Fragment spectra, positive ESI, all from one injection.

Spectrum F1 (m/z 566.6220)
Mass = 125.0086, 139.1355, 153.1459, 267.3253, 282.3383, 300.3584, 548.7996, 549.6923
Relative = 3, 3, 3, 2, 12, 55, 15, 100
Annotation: Ion formula probably C38H80NO+. This scan alone may not settle the call. Much of the strong signal is not assigned to this ion. RT = 4039 s

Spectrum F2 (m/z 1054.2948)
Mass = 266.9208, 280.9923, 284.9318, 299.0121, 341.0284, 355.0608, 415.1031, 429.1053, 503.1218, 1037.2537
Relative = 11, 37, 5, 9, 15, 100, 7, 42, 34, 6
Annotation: Likely siloxane background ion. This scan alone may not settle the call. RT = 4096 s

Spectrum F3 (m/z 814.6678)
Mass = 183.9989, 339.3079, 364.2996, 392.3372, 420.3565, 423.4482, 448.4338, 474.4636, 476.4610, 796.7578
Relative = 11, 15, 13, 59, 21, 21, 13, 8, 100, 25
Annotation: Ion formula C47H93NO7P+; adduct and structure open. This scan alone may not settle the call. RT = 4037 s

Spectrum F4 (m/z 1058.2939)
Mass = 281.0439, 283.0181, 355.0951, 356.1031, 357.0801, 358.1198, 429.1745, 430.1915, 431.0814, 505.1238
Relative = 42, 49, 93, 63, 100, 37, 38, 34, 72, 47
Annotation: Likely siloxane background ion. This scan alone may not settle the call. RT = 4100 s

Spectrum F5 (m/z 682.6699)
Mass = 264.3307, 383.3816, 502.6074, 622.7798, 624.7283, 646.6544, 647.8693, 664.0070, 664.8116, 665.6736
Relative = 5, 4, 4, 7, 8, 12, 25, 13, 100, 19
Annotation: Ion formula probably C43H88NO4+. RT = 4092 s

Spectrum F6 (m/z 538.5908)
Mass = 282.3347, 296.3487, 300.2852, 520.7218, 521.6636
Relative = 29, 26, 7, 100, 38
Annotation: Likely inorganic or metal-containing ion. RT = 4025 s

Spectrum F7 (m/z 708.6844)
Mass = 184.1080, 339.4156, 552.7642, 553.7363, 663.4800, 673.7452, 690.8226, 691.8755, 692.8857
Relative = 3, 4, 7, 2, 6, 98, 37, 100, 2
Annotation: Ion formula probably C45H90NO4+. This scan alone may not settle the call. Much of the strong signal is not assigned to this ion. RT = 4109 s

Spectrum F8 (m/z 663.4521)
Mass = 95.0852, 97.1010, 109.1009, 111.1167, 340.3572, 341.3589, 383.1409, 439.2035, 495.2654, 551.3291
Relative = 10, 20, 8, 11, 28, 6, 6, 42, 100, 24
ion = C7H11+, C7H13+, C8H13+, C8H15+, -, -, C22H24O4P+, C26H32O4P+, C30H40O4P+ (loss of C12H24), C34H48O4P+ (loss of C8H16)
Annotation: Tentatively Tris(2,4-di-tert-butylphenyl)phosphate, CC(C)(C)c1ccc(OP(=O)(Oc2ccc(C(C)(C)C)cc2C(C)(C)C)Oc2ccc(C(C)(C)C)cc2C(C)(C)C)c(C(C)(C)C)c1 or a related isomer (C42H63O4P, [M+H]+). RT = 4124 s.
Structure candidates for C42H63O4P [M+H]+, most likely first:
  Tris(2,4-di-tert-butylphenyl)phosphate, CC(C)(C)c1ccc(OP(=O)(Oc2ccc(C(C)(C)C)cc2C(C)(C)C)Oc2ccc(C(C)(C)C)cc2C(C)(C)C)c(C(C)(C)C)c1 (0.36)
  tris(3,5-ditert-butylphenyl) phosphate, CC(C)(C)c1cc(OP(=O)(Oc2cc(C(C)(C)C)cc(C(C)(C)C)c2)Oc2cc(C(C)(C)C)cc(C(C)(C)C)c2)cc(C(C)(C)C)c1 (0.04)
  something else (0.60)

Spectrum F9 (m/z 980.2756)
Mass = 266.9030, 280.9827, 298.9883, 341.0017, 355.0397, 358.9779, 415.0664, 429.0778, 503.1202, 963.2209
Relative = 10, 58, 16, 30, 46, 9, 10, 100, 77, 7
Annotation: Likely siloxane background ion. This scan alone may not settle the call. RT = 4044 s

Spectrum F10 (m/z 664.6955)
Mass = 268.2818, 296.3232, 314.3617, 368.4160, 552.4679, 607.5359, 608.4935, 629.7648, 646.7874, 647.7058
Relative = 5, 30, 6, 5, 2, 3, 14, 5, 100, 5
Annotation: Ion formula C44H90NO2+; adduct and structure open. This scan alone may not settle the call. Much of the strong signal is not assigned to this ion. RT = 4098 s

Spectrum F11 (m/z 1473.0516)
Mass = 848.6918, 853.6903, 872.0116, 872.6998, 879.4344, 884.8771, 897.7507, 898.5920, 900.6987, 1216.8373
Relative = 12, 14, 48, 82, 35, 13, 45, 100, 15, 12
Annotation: Ion formula probably C81H152NO17P2+. Much of the strong signal is not assigned to this ion. RT = 4027 s

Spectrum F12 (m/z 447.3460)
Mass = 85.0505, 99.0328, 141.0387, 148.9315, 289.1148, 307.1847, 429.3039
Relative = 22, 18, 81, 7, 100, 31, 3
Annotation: Ion formula probably C28H47O4+. Much of the strong signal is not assigned to this ion. RT = 4070 s

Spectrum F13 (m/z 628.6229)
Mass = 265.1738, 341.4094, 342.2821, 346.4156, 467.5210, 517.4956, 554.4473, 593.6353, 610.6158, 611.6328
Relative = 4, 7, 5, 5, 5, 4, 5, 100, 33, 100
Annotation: Ion formula probably C39H82NO4+. Much of the strong signal is not assigned to this ion. RT = 4029 s

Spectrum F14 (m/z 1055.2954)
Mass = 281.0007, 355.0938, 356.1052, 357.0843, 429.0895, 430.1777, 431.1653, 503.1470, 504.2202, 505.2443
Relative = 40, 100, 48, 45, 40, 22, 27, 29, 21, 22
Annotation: Likely siloxane background ion. This scan alone may not settle the call. RT = 4095 s

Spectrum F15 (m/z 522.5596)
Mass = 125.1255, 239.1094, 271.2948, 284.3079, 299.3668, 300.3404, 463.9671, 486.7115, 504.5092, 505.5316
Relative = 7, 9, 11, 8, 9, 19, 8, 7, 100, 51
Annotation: Ion formula probably C35H72NO+. This scan alone may not settle the call. RT = 4067 s

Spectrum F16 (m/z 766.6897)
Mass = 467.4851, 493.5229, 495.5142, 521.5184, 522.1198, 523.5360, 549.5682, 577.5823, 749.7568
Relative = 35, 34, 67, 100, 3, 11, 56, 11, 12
ion = -, -, C33H67O2+, -, -, -, -, -, -
Annotation: Ion formula C47H92NO6+; adduct and structure open. This scan alone may not settle the call. RT = 4117 s

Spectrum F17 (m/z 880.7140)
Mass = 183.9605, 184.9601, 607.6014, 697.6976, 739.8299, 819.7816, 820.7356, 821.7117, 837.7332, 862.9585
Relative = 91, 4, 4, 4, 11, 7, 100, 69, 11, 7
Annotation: Ion formula probably C52H99NO7P+. RT = 4056 s

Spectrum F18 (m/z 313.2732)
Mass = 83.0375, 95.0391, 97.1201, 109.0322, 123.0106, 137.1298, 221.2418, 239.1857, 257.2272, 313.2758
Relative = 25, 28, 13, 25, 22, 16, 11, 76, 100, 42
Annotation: Ion formula probably C19H37O3+. Much of the strong signal is not assigned to this ion. RT = 4091 s

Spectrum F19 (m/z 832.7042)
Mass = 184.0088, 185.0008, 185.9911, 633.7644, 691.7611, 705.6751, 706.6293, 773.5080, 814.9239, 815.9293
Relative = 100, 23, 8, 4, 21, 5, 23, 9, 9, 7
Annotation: Ion formula probably C48H97NO7P+. What was isolated is the M+2 isotope of that ion. RT = 4127 s

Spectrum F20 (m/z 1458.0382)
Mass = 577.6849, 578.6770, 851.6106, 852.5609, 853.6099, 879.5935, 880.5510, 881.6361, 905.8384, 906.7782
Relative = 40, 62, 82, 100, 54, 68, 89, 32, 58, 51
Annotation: Ion formula probably C81H151O17P2+. Another ion of the same compound would help confirm this. Much of the strong signal is not assigned to this ion. RT = 4082 s

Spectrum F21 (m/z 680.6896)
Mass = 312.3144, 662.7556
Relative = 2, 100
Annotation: Likely inorganic or metal-containing ion. RT = 4052 s

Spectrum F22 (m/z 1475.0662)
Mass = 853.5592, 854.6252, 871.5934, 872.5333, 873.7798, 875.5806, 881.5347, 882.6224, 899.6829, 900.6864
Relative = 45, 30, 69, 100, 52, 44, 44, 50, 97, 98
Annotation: Ion formula probably C81H154NO17P2+. Much of the strong signal is not assigned to this ion. RT = 4063 s

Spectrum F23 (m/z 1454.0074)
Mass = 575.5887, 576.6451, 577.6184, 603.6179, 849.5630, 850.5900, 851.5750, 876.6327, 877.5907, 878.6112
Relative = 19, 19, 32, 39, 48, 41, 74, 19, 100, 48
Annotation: Ion formula probably C81H147O17P2+. Another ion of the same compound would help confirm this. Much of the strong signal is not assigned to this ion. RT = 4040 s

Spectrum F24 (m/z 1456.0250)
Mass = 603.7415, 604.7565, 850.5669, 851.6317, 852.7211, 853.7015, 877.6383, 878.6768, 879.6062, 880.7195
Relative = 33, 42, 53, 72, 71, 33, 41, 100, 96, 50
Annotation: Ion formula probably C81H149O17P2+. Another ion of the same compound would help confirm this. Much of the strong signal is not assigned to this ion. RT = 4028 s

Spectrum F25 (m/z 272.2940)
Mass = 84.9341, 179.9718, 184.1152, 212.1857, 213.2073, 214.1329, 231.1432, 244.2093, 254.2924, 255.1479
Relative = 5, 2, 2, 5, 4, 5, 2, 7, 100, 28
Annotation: Ion formula probably C17H38NO+. This scan alone may not settle the call. Much of the strong signal is not assigned to this ion. RT = 4124 s

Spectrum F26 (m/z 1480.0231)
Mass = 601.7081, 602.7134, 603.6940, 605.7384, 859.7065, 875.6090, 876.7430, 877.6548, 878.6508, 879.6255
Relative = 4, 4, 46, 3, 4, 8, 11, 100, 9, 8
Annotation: Ion formula probably C81H150NaO17P2+. This scan alone may not settle the call. Much of the strong signal is not assigned to this ion. RT = 4059 s

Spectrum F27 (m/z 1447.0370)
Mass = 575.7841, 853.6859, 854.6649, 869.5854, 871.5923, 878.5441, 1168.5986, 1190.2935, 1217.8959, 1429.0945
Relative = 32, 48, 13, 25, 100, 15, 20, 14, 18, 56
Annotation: Ion formula probably C79H150NO17P2+. Much of the strong signal is not assigned to this ion. RT = 4075 s

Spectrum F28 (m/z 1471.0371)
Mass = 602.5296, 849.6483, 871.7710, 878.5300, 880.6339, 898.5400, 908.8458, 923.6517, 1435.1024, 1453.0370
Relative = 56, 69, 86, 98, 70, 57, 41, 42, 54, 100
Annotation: Ion formula probably C81H150NO17P2+. This scan alone may not settle the call. Much of the strong signal is not assigned to this ion. RT = 4032 s

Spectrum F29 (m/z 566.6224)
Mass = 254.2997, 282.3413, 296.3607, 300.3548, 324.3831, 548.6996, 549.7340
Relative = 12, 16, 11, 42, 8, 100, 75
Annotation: Ion formula probably C38H80NO+. This scan alone may not settle the call. RT = 4132 s

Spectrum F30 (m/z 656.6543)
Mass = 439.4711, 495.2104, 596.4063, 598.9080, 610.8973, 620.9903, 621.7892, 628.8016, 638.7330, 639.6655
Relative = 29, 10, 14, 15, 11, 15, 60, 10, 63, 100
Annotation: Ion formula probably C41H86NO4+. This scan alone may not settle the call. Much of the strong signal is not assigned to this ion. RT = 4108 s

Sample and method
Sample origin: Homo sapiens
MS platform: LTQ Orbitrap Velos
Sample metadata: method: lipidomics, positive mode; treatment: mock infection; time: 0 hours; material: Calu-3 2B4 cells
Study: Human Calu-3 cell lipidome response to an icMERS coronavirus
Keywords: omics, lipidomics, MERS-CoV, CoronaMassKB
